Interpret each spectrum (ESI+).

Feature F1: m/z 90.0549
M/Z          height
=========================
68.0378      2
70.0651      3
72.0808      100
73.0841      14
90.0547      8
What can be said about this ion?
Ion formula C3H8NO2+; adduct and structure open. Much of the strong signal is not assigned to this ion. It comes off at 12.4 min. Collision energy 40.

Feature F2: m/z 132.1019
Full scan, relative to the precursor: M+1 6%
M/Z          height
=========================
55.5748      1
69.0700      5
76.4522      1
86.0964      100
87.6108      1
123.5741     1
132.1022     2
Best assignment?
Tentatively Isoleucine, CCC(C)C(N)C(=O)O or a related isomer (C6H13NO2, [M+H]+). Class: Carboxylic acids and derivatives. (p = 0.53). It comes off at 12.7 min. Collision energy 40.
Possible structures for C6H13NO2 [M+H]+ (probability): Isoleucine, CCC(C)C(N)C(=O)O (0.26); Leucine, CC(C)CC(N)C(=O)O (0.09); Norleucine, CCCCC(N)C(=O)O (0.03); other (0.62)
Annotated peaks: 69.0700 = C5H9+; 86.0964 = C5H12N+; 132.1022 = precursor

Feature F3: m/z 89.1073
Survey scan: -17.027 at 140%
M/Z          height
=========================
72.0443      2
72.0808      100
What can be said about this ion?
[M+H]+ of C4H12N2; best candidate, uncertain: Putrescine, NCCCCN. Class: Organonitrogen compounds. (p = 0.54). It comes off at 12.3 min. Collision energy 40.
Possible structures for C4H12N2 [M+H]+ (probability): Putrescine, NCCCCN (0.54); other (0.46)
Annotated peaks: 72.0808 = C4H10N+

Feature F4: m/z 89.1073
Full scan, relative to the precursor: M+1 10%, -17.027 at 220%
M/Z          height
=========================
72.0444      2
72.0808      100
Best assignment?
[M+H]+ of C4H12N2; best candidate, uncertain: Putrescine, NCCCCN. (p = 0.54). It comes off at 12.9 min. Collision energy 40.
Possible structures for C4H12N2 [M+H]+ (probability): Putrescine, NCCCCN (0.54); other (0.46)
Annotated peaks: 72.0808 = C4H10N+

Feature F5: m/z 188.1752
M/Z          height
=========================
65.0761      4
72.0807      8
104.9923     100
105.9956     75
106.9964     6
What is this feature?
Tentative composition C9H22N3O+. Much of the strong signal is not assigned to this ion. The spectrum may be mixed. It comes off at 12.2 min. Collision energy 40.

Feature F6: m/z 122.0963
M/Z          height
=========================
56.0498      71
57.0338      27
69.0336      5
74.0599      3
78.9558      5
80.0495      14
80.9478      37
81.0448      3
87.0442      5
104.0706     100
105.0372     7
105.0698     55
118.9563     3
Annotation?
Ion formula C8H12N+; adduct and structure open. The spectrum may be mixed. It comes off at 12.1 min. Collision energy 40.

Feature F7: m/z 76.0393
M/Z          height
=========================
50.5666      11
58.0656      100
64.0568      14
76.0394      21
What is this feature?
Ion formula C2H6NO2+; adduct and structure open. This scan alone may not settle the call. Much of the strong signal is not assigned to this ion. It comes off at 12.9 min. Collision energy 40.

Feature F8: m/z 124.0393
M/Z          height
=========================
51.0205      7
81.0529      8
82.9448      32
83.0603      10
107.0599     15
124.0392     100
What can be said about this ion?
Tentative composition C6H6NO2+. The spectrum may be mixed. It comes off at 12.3 min. Collision energy 40.

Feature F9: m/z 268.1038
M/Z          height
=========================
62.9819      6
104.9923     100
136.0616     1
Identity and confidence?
Likely Adenosine, Nc1ncnc2c1ncn2C1OC(CO)C(O)C1O or a close isomer (C10H13N5O4, [M+H]+). (p = 0.80). It comes off at 12.4 min. Collision energy 40.
Possible structures for C10H13N5O4 [M+H]+ (probability): Adenosine, Nc1ncnc2c1ncn2C1OC(CO)C(O)C1O (0.36); other (0.64)

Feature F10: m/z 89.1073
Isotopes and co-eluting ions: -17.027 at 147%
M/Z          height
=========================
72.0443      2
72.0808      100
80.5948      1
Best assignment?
[M+H]+ of C4H12N2; best candidate, uncertain: Putrescine, NCCCCN. (p = 0.54). It comes off at 12.7 min. Collision energy 40.
Possible structures for C4H12N2 [M+H]+ (probability): Putrescine, NCCCCN (0.54); other (0.46)
Annotated peaks: 72.0808 = C4H10N+

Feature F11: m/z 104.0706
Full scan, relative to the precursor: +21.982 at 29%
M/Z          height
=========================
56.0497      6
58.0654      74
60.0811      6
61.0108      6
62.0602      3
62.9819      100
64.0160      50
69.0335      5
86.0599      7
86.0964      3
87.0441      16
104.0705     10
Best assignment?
Ion C4H10NO2+, likely [M+H]+ of C4H9NO2; structure open. Much of the strong signal is not assigned to this ion. It comes off at 11.8 min. Collision energy 40.

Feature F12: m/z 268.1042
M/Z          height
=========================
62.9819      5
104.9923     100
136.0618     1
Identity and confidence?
Likely Adenosine, Nc1ncnc2c1ncn2C1OC(CO)C(O)C1O or a close isomer (C10H13N5O4, [M+H]+). (p = 0.80). It comes off at 12.7 min. Collision energy 40.
Possible structures for C10H13N5O4 [M+H]+ (probability): Adenosine, Nc1ncnc2c1ncn2C1OC(CO)C(O)C1O (0.36); other (0.64)

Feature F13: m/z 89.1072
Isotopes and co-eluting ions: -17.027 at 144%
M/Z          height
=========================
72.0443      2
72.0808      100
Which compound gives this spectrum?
[M+H]+ of C4H12N2; best candidate, uncertain: Putrescine, NCCCCN. (p = 0.54). It comes off at 11.9 min. Collision energy 40.
Possible structures for C4H12N2 [M+H]+ (probability): Putrescine, NCCCCN (0.54); other (0.46)
Annotated peaks: 72.0808 = C4H10N+

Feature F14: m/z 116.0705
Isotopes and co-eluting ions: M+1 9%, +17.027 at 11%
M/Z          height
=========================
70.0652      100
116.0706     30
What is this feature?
Ion C5H10NO2+, likely [M+H]+ of C5H9NO2; structure open. This scan alone may not settle the call. (p = 0.77). It comes off at 12.8 min. Collision energy 40.
Possible structures for C5H9NO2 [M+H]+ (probability): Proline, O=C(O)C1CCCN1 (0.32); 2-amino-3-methylbut-3-enoic acid, C=C(C)C(N)C(=O)O (0.04); other (0.64)
Annotated peaks: 70.0652 = C4H8N+; 116.0706 = precursor

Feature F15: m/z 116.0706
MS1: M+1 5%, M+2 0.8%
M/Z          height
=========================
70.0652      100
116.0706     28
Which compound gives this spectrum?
Likely Proline, O=C(O)C1CCCN1 (C5H9NO2, [M+H]+). This scan alone may not settle the call. (p = 0.86). It comes off at 13.0 min. Collision energy 40.
Possible structures for C5H9NO2 [M+H]+ (probability): Proline, O=C(O)C1CCCN1 (0.86); other (0.14)
Annotated peaks: 70.0652 = C4H8N+ pyrrolinium (proline/pyrrolidine immonium); 116.0706 = precursor

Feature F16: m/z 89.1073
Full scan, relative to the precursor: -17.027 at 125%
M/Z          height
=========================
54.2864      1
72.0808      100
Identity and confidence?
Likely Putrescine, NCCCCN (C4H12N2, [M+H]+). This scan alone may not settle the call. (p = 0.83). It comes off at 12.5 min. Collision energy 40.
Possible structures for C4H12N2 [M+H]+ (probability): Putrescine, NCCCCN (0.83); other (0.17)
Annotated peaks: 72.0808 = C4H10N+

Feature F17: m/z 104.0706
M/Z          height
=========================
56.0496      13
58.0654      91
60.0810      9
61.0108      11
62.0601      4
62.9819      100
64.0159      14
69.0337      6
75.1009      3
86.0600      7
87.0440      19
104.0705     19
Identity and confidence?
Ion C4H10NO2+, likely [M+H]+ of C4H9NO2; structure open. The spectrum may be mixed. It comes off at 12.9 min. Collision energy 40.

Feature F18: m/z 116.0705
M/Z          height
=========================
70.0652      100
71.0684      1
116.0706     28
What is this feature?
Likely Proline, O=C(O)C1CCCN1 or a close isomer (C5H9NO2, [M+H]+). (p = 0.85). It comes off at 12.0 min. Collision energy 40.
Possible structures for C5H9NO2 [M+H]+ (probability): Proline, O=C(O)C1CCCN1 (0.46); other (0.54)
Annotated peaks: 70.0652 = C4H8N+; 116.0706 = precursor

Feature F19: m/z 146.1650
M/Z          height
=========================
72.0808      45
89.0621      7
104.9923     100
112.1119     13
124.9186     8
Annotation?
Ion C7H20N3+, likely [M+H]+ of C7H19N3; structure open. Much of the strong signal is not assigned to this ion. The spectrum may be mixed. It comes off at 12.2 min. Collision energy 40.

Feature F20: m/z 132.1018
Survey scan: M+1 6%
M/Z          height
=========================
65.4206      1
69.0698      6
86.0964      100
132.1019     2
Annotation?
Tentatively Isoleucine, CCC(C)C(N)C(=O)O or a related isomer (C6H13NO2, [M+H]+). (p = 0.53). It comes off at 12.5 min. Collision energy 40.
Possible structures for C6H13NO2 [M+H]+ (probability): Isoleucine, CCC(C)C(N)C(=O)O (0.26); Leucine, CC(C)CC(N)C(=O)O (0.09); Norleucine, CCCCC(N)C(=O)O (0.03); other (0.62)
Annotated peaks: 69.0698 = C5H9+; 86.0964 = C5H12N+; 132.1019 = precursor

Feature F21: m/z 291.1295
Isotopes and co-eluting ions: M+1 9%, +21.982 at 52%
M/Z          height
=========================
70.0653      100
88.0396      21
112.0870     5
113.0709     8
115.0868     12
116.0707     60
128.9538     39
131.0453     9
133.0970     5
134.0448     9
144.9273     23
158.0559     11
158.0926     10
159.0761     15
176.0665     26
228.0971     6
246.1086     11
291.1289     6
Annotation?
[M+H]+ of C10H18N4O6; best candidate, uncertain: Argininosuccinic acid, N=C(NCCCC(N)C(=O)O)NC(CC(=O)O)C(=O)O. Class: Carboxylic acids and derivatives. (p = 0.53). It comes off at 12.9 min. Collision energy 40.
Possible structures for C10H18N4O6 [M+H]+ (probability): Argininosuccinic acid, N=C(NCCCC(N)C(=O)O)NC(CC(=O)O)C(=O)O (0.53); other (0.47)
Annotated peaks: 70.0653 = C4H8N+; 88.0396 = C3H6NO2+; 112.0870 = C5H10N3+; 113.0709 = C5H9N2O+; 115.0868 = C5H11N2O+; 116.0707 = C5H10NO2+; 131.0453 = C4H7N2O3+; 133.0970 = C5H13N2O2+; 134.0448 = C4H8NO4+; 158.0559 = C5H8N3O3+; 158.0926 = C6H12N3O2+; 159.0761 = C6H11N2O3+; 176.0665 = C5H10N3O4+; 228.0971 = C9H14N3O4+; 246.1086 = C9H16N3O5+; 291.1289 = precursor

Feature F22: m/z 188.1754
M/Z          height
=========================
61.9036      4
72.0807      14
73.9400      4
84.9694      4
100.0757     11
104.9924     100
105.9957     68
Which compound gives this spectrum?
Tentative composition C9H22N3O+. Much of the strong signal is not assigned to this ion. The spectrum may be mixed. It comes off at 12.6 min. Collision energy 40.

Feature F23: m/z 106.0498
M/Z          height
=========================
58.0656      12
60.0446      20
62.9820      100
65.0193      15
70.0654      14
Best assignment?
Ion formula C3H8NO3+; adduct and structure open. Much of the strong signal is not assigned to this ion. The spectrum may be mixed. It comes off at 12.3 min. Collision energy 40.

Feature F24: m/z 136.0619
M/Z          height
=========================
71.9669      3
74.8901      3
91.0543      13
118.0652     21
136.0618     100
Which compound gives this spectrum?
Tentative composition C5H6N5+. This scan alone may not settle the call. The spectrum may be mixed. It comes off at 12.3 min. Collision energy 40.

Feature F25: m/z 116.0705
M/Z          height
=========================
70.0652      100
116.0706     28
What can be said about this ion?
Likely Proline, O=C(O)C1CCCN1 (C5H9NO2, [M+H]+). Class: Carboxylic acids and derivatives. This scan alone may not settle the call. (p = 0.86). It comes off at 12.6 min. Collision energy 40.
Possible structures for C5H9NO2 [M+H]+ (probability): Proline, O=C(O)C1CCCN1 (0.86); other (0.14)
Annotated peaks: 70.0652 = C4H8N+ pyrrolinium (proline/pyrrolidine immonium); 116.0706 = precursor

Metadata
Source: Mus musculus
Mass spectrometer: Thermo Q Exactive Orbitrap
Study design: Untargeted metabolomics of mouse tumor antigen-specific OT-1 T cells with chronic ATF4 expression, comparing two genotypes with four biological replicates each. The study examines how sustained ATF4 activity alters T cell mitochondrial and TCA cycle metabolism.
This injection: extract: 80% methanol; material: T cells; chromatography: HILIC; XBridge Amide (100 x 4.6mm,3.5um)
Accession: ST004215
